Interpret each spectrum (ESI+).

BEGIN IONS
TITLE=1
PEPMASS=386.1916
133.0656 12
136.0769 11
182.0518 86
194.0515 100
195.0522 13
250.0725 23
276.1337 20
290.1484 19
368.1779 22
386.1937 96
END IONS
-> Unknown. Elutes at 245 s.

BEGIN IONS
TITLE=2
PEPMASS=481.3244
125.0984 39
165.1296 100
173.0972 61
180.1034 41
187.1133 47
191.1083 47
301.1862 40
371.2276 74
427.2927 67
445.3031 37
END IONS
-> Mass differences fit 2 H2O to 445.3031, 3 H2O to 427.2927. Elutes at 246 s.

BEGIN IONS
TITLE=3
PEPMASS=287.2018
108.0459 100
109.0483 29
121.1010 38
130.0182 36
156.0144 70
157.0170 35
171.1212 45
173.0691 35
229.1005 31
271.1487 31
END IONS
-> Low-mass fragments fit 121.1010 C9H13+. Elutes at 248 s.

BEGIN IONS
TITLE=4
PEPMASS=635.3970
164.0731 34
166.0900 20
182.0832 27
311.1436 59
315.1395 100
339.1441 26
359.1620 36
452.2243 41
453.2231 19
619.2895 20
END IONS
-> Unknown. Elutes at 255 s.

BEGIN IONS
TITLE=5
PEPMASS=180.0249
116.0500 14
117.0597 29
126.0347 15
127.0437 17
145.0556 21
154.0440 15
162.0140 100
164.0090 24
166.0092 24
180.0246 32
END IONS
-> Tentative composition C6H5F3NO2+. May be an in-source fragment. Confidence 0.76. Elutes at 262 s.
Peak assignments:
- 126.0347 C6H5FNO+
- 162.0140 C6H3F3NO+
- 166.0092 C5H3F3NO2+
- 180.0246 precursor

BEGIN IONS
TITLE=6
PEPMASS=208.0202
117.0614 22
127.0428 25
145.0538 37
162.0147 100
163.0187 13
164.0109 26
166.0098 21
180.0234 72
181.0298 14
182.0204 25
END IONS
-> Tentative composition C7H5F3NO3+. Elutes at 262 s.

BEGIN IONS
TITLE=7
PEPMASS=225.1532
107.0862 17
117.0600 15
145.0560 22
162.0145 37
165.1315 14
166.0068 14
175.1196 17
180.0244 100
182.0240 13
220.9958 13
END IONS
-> Mass differences fit C2H4O2 to 165.1315. Elutes at 267 s.

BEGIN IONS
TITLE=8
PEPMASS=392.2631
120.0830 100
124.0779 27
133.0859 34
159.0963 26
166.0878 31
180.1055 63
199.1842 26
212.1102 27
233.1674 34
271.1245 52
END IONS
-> Low-mass fragments fit 133.0859 C6H13O3+. Often a marker: 133.0859 (polyethylene glycol unit); isomers are possible. Elutes at 271 s.

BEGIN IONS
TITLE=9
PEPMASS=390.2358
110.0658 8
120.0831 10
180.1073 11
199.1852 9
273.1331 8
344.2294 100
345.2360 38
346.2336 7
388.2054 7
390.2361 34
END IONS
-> Tentative composition C21H32N3O4+. Confidence 0.80. Elutes at 273 s.
Peak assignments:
- 344.2294 C20H30N3O2+
- 390.2361 precursor

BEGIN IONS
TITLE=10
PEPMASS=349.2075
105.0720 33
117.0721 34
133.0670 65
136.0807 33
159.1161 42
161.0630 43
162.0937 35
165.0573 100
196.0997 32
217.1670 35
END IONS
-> Mass differences fit C5H8O4 to 217.1670. Elutes at 277 s.

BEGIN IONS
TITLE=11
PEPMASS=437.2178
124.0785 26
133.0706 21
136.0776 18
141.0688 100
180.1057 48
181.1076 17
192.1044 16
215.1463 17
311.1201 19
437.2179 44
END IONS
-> Low-mass fragments fit 141.0688 C11H9+. Elutes at 279 s.

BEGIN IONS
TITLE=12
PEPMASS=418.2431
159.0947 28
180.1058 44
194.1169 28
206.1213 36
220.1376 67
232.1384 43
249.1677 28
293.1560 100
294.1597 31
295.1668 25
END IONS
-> Not annotated. Elutes at 283 s.

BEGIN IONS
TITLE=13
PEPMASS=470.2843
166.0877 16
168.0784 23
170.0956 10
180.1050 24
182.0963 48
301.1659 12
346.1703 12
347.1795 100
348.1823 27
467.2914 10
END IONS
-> Low-mass fragments fit 170.0956 C12H12N+. Elutes at 286 s.

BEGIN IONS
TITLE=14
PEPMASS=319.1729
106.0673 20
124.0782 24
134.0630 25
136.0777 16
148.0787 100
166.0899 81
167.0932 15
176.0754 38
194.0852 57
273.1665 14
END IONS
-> Mass differences fit CH2O2 to 273.1665. Elutes at 292 s.

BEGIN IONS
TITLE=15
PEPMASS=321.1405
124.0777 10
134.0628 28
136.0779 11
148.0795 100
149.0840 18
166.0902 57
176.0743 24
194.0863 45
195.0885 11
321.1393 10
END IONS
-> Tentative composition C16H21N2O5+. The call may need more than this one scan. Much of the strong signal is not assigned to this ion. Elutes at 301 s.

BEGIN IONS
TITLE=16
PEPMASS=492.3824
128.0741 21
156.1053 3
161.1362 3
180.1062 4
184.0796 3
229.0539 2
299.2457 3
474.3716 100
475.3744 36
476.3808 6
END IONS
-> Ranked ion formulas (unconfirmed): C33H50NO2+ (score 0.47, explains 37%). Mass differences fit H2O to 474.3716. Elutes at 302 s.

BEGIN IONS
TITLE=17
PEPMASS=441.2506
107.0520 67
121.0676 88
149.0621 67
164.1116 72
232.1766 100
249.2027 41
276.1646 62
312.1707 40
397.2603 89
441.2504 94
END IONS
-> Ranked ion formulas (unconfirmed): C21H37N4O4S+ (score 0.17, explains 77%). Mass differences fit CO2 to 397.2603. Elutes at 308 s.

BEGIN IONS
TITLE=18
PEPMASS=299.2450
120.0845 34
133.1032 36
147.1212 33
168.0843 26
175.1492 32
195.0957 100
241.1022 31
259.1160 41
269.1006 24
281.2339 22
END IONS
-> Mass differences fit H2O to 281.2339. Elutes at 308 s.

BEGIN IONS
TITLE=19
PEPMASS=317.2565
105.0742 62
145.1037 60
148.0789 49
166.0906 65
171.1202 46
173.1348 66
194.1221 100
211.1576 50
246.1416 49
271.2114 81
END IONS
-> Unassigned. Elutes at 309 s.

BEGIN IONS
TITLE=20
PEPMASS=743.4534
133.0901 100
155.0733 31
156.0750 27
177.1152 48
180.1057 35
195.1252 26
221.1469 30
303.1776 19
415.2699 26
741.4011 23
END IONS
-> Low-mass fragments fit 156.0750 C6H10N3O2+. Elutes at 310 s.

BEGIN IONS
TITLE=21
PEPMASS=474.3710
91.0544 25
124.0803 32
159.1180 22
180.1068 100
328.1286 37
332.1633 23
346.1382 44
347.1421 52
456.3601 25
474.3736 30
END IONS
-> Mass differences fit H2O to 456.3601. Low-mass fragments fit 91.0544 C7H7+. Often a marker: 91.0544 (benzyl or tropylium); isomers are possible. Elutes at 310 s.

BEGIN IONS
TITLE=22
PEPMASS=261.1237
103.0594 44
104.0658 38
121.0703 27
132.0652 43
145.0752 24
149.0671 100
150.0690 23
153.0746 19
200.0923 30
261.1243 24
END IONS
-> Not annotated. Elutes at 325 s.

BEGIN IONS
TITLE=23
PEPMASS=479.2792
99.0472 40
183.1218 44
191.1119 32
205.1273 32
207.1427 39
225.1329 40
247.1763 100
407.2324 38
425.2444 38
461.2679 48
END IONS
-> Mass differences fit H2O to 461.2679. Elutes at 336 s.

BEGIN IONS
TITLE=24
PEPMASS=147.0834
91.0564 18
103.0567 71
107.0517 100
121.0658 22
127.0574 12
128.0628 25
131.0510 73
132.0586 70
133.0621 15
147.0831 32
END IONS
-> Ranked ion formulas (unconfirmed): C7H15OS+ (score 0.29, explains 56%). Elutes at 350 s.

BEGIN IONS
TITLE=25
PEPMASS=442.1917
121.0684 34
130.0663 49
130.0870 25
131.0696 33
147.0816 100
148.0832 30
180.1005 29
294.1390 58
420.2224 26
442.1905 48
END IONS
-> Low-mass fragments fit 131.0696 C6H11O3+. Elutes at 358 s.

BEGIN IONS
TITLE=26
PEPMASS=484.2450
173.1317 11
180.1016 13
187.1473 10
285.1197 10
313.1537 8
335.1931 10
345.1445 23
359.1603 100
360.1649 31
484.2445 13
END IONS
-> Low-mass fragments fit 173.1317 C13H17+. Elutes at 369 s.

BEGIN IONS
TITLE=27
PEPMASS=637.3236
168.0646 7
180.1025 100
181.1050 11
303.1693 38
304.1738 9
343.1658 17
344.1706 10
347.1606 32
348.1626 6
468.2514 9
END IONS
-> Low-mass fragments fit 168.0646 C8H10NO3+. Elutes at 370 s.

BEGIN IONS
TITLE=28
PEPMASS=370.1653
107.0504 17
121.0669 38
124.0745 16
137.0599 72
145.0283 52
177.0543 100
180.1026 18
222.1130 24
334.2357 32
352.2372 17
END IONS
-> No annotation. Elutes at 370 s.

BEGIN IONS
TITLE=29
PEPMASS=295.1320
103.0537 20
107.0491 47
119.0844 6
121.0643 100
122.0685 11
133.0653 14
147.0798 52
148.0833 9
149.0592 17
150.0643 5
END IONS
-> C19H19O3+; most likely C19H18O3 as [M+H]+. No structure assigned. Confidence 0.71. Elutes at 379 s.
Peak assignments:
- 103.0537 C8H7+
- 107.0491 C7H7O+
- 119.0844 C9H11+
- 121.0643 C8H9O+
- 147.0798 C10H11O+
- 149.0592 C9H9O2+

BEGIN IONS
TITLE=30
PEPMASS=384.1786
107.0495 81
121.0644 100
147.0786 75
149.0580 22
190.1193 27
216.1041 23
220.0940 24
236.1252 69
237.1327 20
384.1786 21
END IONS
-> Tentative composition C22H26NO5+. Confidence 0.87. Elutes at 383 s.
Peak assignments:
- 121.0644 C8H9O+
- 147.0786 C10H11O+
- 149.0580 C9H9O2+
- 220.0940 C12H14NO3+
- 236.1252 C13H18NO3+
- 237.1327 C13H19NO3+•
- 384.1786 precursor

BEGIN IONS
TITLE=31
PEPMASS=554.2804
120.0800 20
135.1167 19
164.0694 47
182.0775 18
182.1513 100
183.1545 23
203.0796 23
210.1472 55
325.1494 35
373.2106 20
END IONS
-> Tentative composition C30H40N3O7+. Confidence 0.70. Elutes at 388 s.
Peak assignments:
- 120.0800 C8H10N+
- 135.1167 C10H15+
- 164.0694 C9H10NO2+
- 203.0796 C11H11N2O2+
- 210.1472 C12H20NO2+
- 325.1494 C16H23NO6+•
- 373.2106 C21H29N2O4+

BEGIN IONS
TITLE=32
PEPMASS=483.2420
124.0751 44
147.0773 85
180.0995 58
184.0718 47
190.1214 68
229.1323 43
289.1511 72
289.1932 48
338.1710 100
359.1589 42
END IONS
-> Low-mass fragments fit 124.0751 C7H10NO+. Elutes at 402 s.

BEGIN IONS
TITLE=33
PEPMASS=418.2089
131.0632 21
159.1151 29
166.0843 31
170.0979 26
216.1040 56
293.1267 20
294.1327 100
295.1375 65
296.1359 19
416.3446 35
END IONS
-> Low-mass fragments fit 159.1151 C12H15+. Elutes at 402 s.

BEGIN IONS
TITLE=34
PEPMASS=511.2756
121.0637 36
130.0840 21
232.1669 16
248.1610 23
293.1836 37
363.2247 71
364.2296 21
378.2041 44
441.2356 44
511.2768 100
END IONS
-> Unassigned. Elutes at 403 s.

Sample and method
The study covers: Homo sapiens, Rattus norvegicus
Instrument: maXis
Preparation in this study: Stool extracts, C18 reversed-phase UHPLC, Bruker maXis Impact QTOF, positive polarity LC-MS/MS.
Material: stool
Method: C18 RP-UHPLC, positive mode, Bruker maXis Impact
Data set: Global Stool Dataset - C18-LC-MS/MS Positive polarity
Tags: Stool
